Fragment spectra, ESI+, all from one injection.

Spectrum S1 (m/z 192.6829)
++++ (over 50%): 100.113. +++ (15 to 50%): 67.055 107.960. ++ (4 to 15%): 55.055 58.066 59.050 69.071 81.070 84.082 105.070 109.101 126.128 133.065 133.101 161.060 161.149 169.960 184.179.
No confident formula. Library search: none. Eluted at 1.0 min.

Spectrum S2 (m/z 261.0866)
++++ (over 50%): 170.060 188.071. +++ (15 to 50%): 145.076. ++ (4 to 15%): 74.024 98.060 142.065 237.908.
Likely O=C(O)C1Cc2c([nH]c3ccccc23)C(C(=O)O)N1 (C13H12N2O4, [M+H]+). Eluted at 1.0 min.
Fragment ions: 74.024: C2H4NO2+; 98.060: C5H8NO+; 142.065: C10H8N+; 145.076: C9H9N2+; 170.060: C11H8NO+ (C2H5NO3 lost); 188.071: C11H10NO2+ (C2H3NO2 lost)
Chance of each structure for C13H12N2O4 [M+H]+: 73% O=C(O)C1Cc2c([nH]c3ccccc23)C(C(=O)O)N1; 27% other

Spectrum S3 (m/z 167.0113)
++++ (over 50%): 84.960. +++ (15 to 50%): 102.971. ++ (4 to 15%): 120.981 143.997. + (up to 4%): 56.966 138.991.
Reads as inorganic or metal-containing ion. Eluted at 1.0 min.

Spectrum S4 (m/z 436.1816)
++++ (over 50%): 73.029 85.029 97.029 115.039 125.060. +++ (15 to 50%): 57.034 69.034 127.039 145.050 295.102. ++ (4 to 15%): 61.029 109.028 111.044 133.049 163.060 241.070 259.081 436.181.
Tentatively guaiacol-GX, COc1ccccc1OC1OC(COC2OCC(O)C(O)C2O)C(O)C(O)C1O or a related isomer (C18H26O11, [M+NH4]+). Class: Organooxygen compounds. Eluted at 1.1 min.
Fragment ions: 57.034: C3H5O+; 61.029: C2H5O2+; 69.034: C4H5O+; 73.029: C3H5O2+; 85.029: C4H5O2+; 97.029: C5H5O2+; 109.028: C6H5O2+; 111.044: C6H7O2+; 115.039: C5H7O3+; 125.060: C7H9O2+; 127.039: C6H7O3+; 133.049: C5H9O4+; 145.050: C6H9O4+; 163.060: C6H11O5+; 241.070: C11H13O6+; 259.081: C11H15O7+; 295.102: C11H19O9+; 436.181: precursor
Chance of each structure for C18H26O11 [M+NH4]+: 26% guaiacol-GX, COc1ccccc1OC1OC(COC2OCC(O)C(O)C2O)C(O)C(O)C1O; 74% other

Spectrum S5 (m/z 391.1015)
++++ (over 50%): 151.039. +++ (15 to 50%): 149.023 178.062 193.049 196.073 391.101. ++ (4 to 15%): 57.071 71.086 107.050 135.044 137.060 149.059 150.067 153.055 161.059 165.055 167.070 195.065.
Tentative composition C19H19O9+. Eluted at 1.1 min.
Fragment ions: 57.071: C4H9+; 71.086: C5H11+; 107.050: C7H7O+; 135.044: C8H7O2+; 137.060: C8H9O2+; 149.023: C8H5O3+; 149.059: C9H9O2+; 151.039: C8H7O3+; 153.055: C8H9O3+; 161.059: C10H9O2+; 165.055: C9H9O3+; 167.070: C9H11O3+; 178.062: C10H10O3+•; 193.049: C10H9O4+; 196.073: C10H12O4+•; 391.101: precursor

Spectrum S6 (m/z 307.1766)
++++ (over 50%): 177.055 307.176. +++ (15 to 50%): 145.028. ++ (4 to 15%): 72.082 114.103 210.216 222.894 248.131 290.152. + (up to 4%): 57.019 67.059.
Likely Feruloyl agmatine, COc1cc(C=CC(=O)NCCCCNC(=N)N)ccc1O (C15H22N4O3, [M+H]+). Class: Cinnamic acids and derivatives. Eluted at 1.1 min.
Fragment ions: 72.082: C4H10N+; 114.103: C5H12N3+; 145.028: C9H5O2+; 177.055: C10H9O3+ feruloyl acylium; 290.152: C15H20N3O3+ (NH3 lost); 307.176: precursor
Chance of each structure for C15H22N4O3 [M+H]+: 76% Feruloyl agmatine, COc1cc(C=CC(=O)NCCCCNC(=N)N)ccc1O; 24% other

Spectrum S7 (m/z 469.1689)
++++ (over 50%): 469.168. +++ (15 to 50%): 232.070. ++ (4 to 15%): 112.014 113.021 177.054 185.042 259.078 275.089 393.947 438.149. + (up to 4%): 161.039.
Tentatively COc1cc(C=CCO)cc(OC)c1OC(CO)COC1OC(CO)C(O)C(O)C1O or a related isomer (C20H30O11, [M+Na]+). A better scan would help confirm this. Eluted at 1.1 min.
Fragment ions: 113.021: C3H6NaO3+; 177.054: C10H9O3+; 185.042: C6H10NaO5+; 232.070: C11H13NaO4+•; 275.089: C13H16NaO5+; 469.168: precursor
Chance of each structure for C20H30O11 [M+Na]+: 62% COc1cc(C=CCO)cc(OC)c1OC(CO)COC1OC(CO)C(O)C(O)C1O; 38% other

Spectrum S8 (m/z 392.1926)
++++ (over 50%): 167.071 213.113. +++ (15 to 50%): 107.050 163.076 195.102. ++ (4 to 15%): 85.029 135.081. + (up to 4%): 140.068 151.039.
Tentatively Dihydrosyringin, COc1cc(CCCO)cc(OC)c1OC1OC(CO)C(O)C(O)C1O or a related isomer (C17H26O9, [M+NH4]+). Class: Organooxygen compounds. Eluted at 1.1 min.
Fragment ions: 85.029: C4H5O2+; 107.050: C7H7O+; 135.081: C9H11O+; 163.076: C10H11O2+; 167.071: C9H11O3+; 195.102: C11H15O3+; 213.113: C11H17O4+
Chance of each structure for C17H26O9 [M+NH4]+: 60% Dihydrosyringin, COc1cc(CCCO)cc(OC)c1OC1OC(CO)C(O)C(O)C1O; 40% other

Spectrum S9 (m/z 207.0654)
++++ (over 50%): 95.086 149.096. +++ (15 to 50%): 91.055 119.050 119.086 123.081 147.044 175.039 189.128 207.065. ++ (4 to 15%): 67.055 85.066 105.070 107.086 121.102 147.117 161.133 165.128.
Composition C11H11O4+; not identified further. Eluted at 1.1 min.

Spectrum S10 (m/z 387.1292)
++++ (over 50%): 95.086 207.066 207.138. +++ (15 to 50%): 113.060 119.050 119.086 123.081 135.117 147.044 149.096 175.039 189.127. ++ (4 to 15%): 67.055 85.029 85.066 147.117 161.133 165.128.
Tentatively Sinapoylhexoside, COc1cc(C=CC(=O)OC2OC(CO)C(O)C(O)C2O)cc(OC)c1O or a related isomer (C17H22O10, [M+H]+). Eluted at 1.1 min.
Fragment ions: 67.055: C5H7+; 85.029: C4H5O2+; 85.066: C5H9O+; 95.086: C7H11+; 113.060: C6H9O2+; 119.050: C8H7O+; 119.086: C9H11+; 123.081: C8H11O+; 135.117: C10H15+; 147.044: C9H7O2+; 147.117: C11H15+; 149.096: C10H13O+; 161.133: C12H17+; 165.128: C11H17O+; 175.039: C10H7O3+; 189.127: C13H17O+; 207.066: C11H11O4+; 207.138: C13H19O2+

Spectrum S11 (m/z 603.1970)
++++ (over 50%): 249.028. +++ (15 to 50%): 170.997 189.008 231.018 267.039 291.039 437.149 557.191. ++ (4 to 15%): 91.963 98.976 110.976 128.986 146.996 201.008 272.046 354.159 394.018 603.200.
Precursor loses CH2O2 to 557.191. Tentative formulas, best first: C24H35N4O12S+ (83% of fragment height). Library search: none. Eluted at 1.1 min.

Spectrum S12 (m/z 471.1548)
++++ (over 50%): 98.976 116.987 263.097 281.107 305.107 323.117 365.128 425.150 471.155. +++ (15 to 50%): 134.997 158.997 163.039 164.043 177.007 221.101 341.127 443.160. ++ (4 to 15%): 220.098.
Precursor loses CO to 443.160, CH2O2 to 425.150. No confident formula. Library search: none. Eluted at 1.2 min.

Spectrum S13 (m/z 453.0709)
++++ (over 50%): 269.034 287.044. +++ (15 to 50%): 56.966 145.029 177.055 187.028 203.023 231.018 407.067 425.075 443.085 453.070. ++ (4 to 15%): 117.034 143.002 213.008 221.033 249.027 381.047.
Probably not a sample metabolite as such: calcium adduct ion, CaC18H21O11+. Eluted at 1.2 min.

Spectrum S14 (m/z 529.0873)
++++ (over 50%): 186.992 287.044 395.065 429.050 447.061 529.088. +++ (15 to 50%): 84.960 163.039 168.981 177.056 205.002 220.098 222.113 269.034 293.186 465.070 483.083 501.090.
Precursor loses CH2O2 to 483.083. No confident formula. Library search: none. Eluted at 1.2 min.

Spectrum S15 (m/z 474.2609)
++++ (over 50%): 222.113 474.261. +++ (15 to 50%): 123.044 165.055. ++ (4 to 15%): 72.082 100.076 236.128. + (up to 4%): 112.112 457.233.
Likely Di-dihydrocaffeoyl spermidine, O=C(CCc1ccc(O)c(O)c1)NCCCCNCCCNC(=O)CCc1ccc(O)c(O)c1 (C25H35N3O6, [M+H]+). Class: Phenols. Eluted at 1.2 min.
Fragment ions: 72.082: C4H10N+; 100.076: C5H10NO+; 123.044: C7H7O2+; 165.055: C9H9O3+; 222.113: C12H16NO3+; 236.128: C13H18NO3+; 474.261: precursor
Chance of each structure for C25H35N3O6 [M+H]+: 82% Di-dihydrocaffeoyl spermidine, O=C(CCc1ccc(O)c(O)c1)NCCCCNCCCNC(=O)CCc1ccc(O)c(O)c1; 6% NCCCCN(CCCNC(=O)CCc1ccc(O)c(O)c1)C(=O)CCc1ccc(O)c(O)c1; 3% NCCCNCCCCN(C(=O)CCc1ccc(O)c(O)c1)C(=O)CCc1ccc(O)c(O)c1; 3% NCCCN(CCCCNC(=O)CCc1ccc(O)c(O)c1)C(=O)CCc1ccc(O)c(O)c1; 6% other

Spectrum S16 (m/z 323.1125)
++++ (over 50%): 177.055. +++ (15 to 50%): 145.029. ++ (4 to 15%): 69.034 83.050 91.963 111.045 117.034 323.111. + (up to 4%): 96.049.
Tentatively COc1cc(C=CC(=O)OC2C(C)OC(O)C(O)C2O)ccc1O or a related isomer (C16H20O8, [M+H-H2O]+). Class: Cinnamic acids and derivatives. Eluted at 1.3 min.
Fragment ions: 69.034: C4H5O+; 83.050: C5H7O+; 111.045: C6H7O2+; 117.034: C8H5O+; 145.029: C9H5O2+; 177.055: C10H9O3+; 323.111: precursor
Chance of each structure for C16H20O8 [M+H-H2O]+: 40% COc1cc(C=CC(=O)OC2C(C)OC(O)C(O)C2O)ccc1O; 6% COc1cc(C=CC(=O)OC2C(O)C(C)OC(O)C2O)ccc1O; 6% COc1cc(C=CC(=O)OC2C(O)OC(C)C(O)C2O)ccc1O; 48% other

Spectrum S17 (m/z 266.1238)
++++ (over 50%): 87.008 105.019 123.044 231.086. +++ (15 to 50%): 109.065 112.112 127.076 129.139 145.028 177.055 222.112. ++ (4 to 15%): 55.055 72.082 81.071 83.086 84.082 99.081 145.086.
Tentative composition C10H20NO7+. Eluted at 1.3 min.
Fragment ions: 55.055: C4H7+; 81.071: C6H9+; 83.086: C6H11+; 87.008: C3H3O3+; 99.081: C6H11O+; 105.019: C3H5O4+; 109.065: C7H9O+; 123.044: C7H7O2+; 127.076: C7H11O2+; 145.028: C9H5O2+; 145.086: C7H13O3+; 177.055: C10H9O3+ (H11NO4 lost); 231.086: C10H15O6+ (H2O + NH3 lost)

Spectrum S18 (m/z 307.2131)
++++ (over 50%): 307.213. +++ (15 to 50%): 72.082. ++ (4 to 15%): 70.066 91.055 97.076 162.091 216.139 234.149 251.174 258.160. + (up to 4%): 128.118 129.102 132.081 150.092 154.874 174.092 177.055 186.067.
Tentative formulas, best first: C16H27N4O2+ (73% of fragment height). Under C16H27N4O2+: fragments: 258.160 C15H20N3O+, 234.149 C14H20NO2+, 216.139 C14H18NO+, 174.092 C11H12NO+, 162.091 C10H12NO+, 150.092 C9H12NO+, 132.081 C9H10N+, 129.102 C6H13N2O+, 128.118 C6H14N3+, 97.076 C5H9N2+, 91.055 C7H7+, 72.082 C4H10N+, 70.066 C4H8N+. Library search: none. Eluted at 1.3 min.

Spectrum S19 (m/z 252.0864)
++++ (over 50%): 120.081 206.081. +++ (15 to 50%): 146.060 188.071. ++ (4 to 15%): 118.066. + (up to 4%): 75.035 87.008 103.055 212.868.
Likely n-carboxyacetyl-d-phenylalanine, O=C(O)CC(=O)NC(Cc1ccccc1)C(=O)O (C12H13NO5, [M+H]+). Class: Carboxylic acids and derivatives. Eluted at 1.3 min.
Fragment ions: 118.066: C8H8N+; 120.081: C8H10N+ phenylalanine immonium; 146.060: C9H8NO+; 188.071: C11H10NO2+ (CH2O2 + H2O lost); 206.081: C11H12NO3+ (CH2O2 lost)
Chance of each structure for C12H13NO5 [M+H]+: 75% n-carboxyacetyl-d-phenylalanine, O=C(O)CC(=O)NC(Cc1ccccc1)C(=O)O; 25% other

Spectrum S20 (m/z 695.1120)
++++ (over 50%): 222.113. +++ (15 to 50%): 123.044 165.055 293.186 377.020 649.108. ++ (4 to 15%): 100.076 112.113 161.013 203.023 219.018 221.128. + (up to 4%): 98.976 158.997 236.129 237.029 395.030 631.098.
Precursor loses CH2O2 to 649.108. Small ions: 123.044 C7H7O2+, 112.113 C7H14N+. No confident formula. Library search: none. Eluted at 1.4 min.

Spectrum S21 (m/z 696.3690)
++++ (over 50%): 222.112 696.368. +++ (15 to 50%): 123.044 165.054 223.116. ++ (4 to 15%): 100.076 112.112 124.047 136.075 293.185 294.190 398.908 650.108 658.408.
Likely formula C37H50N4O9 ([M+H]+, ion C37H51N4O9+). Class: Phenols. The selected precursor is its M+1 isotope peak. Eluted at 1.4 min.

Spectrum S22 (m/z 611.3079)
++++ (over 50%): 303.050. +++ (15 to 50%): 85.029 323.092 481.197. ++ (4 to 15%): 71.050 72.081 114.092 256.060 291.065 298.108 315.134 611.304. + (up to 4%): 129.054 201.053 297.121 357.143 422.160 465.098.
Likely formula C32H42N4O8 ([M+H]+, ion C32H43N4O8+). Eluted at 1.4 min.
Fragment ions: 71.050: C4H7O+; 72.081: C4H10N+; 85.029: C4H5O2+; 114.092: C6H12NO+; 256.060: C12H8N4O3+•; 291.065: C18H11O4+; 298.108: C17H16NO4+; 315.134: C17H19N2O4+; 323.092: C19H15O5+; 481.197: C26H29N2O7+; 611.304: precursor
Chance of each structure for C32H42N4O8 [M+H]+: 18% COc1cc(C2c3cc(O)c(OC)cc3C=C(C(=O)NCCCCNC(C)=O)C2C(=O)NCCCCNC(C)=O)ccc1O (in silico); 82% other

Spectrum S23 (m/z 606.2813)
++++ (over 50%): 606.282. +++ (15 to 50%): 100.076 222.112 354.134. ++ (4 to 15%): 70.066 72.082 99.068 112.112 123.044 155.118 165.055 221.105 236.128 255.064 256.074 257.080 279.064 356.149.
Small ions: 123.044 C7H7O2+, 112.112 C7H14N+, 100.076 C5H10NO+, 72.082 C4H10N+, 70.066 C4H8N+. Tentative formulas, best first: C33H40N3O8+ (97% of fragment height). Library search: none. Eluted at 1.4 min.

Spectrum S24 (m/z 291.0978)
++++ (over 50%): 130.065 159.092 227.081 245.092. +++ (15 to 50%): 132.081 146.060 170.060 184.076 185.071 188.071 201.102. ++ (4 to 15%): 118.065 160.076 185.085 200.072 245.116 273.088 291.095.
Tentatively Malonyltryptophan, O=C(O)CC(=O)NC(Cc1c[nH]c2ccccc12)C(=O)O (C14H14N2O5, [M+H]+). Class: Carboxylic acids and derivatives. Eluted at 1.5 min.
Fragment ions: 118.065: C8H8N+; 130.065: C9H8N+; 132.081: C9H10N+; 146.060: C9H8NO+; 159.092: C10H11N2+; 160.076: C10H10NO+; 170.060: C11H8NO+; 184.076: C12H10NO+; 185.071: C11H9N2O+; 188.071: C11H10NO2+; 200.072: C12H10NO2+ (C2H5NO3 lost); 201.102: C12H13N2O+ (C2H2O4 lost); 227.081: C13H11N2O2+ (CH2O2 + H2O lost); 245.092: C13H13N2O3+ (CH2O2 lost); 273.088: C14H13N2O4+ (H2O lost); 291.095: precursor
Chance of each structure for C14H14N2O5 [M+H]+: 68% Malonyltryptophan, O=C(O)CC(=O)NC(Cc1c[nH]c2ccccc12)C(=O)O; 32% other

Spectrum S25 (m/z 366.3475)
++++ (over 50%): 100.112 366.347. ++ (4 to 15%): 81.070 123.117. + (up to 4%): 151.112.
Tentative formulas, best first: C22H44N3O+ (100% of fragment height). The first would be C22H43N3O as [M+H]+. Under C22H44N3O+: assigned ions: 123.117 C9H15+, 100.112 C6H14N+, 81.070 C6H9+. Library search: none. Eluted at 1.5 min.

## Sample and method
Species: Solanum tuberosum
Mass spectrometer: Orbitrap
Sample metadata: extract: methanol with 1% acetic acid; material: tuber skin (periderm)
